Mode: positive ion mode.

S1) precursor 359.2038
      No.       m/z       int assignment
        1  114.0915         1
        2  158.1176         1
        3  317.1567        11 C13H26NaO7+ (C3H6 lost)
        4  318.1603         2
        5  359.2036       100 C16H32NaO7+ precursor
Call: Likely formula C16H32O7 ([M+Na]+, ion C16H32NaO7+). This scan alone may not settle the call. RT = 3.1 min.
Chance of each structure for C16H32O7 [M+Na]+: 0.20 C=CCOCCOCCOCCOCCOCCOCCOC | 0.80 something else

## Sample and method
Sample origin: Homo sapiens
MS platform: Q Exactive
Study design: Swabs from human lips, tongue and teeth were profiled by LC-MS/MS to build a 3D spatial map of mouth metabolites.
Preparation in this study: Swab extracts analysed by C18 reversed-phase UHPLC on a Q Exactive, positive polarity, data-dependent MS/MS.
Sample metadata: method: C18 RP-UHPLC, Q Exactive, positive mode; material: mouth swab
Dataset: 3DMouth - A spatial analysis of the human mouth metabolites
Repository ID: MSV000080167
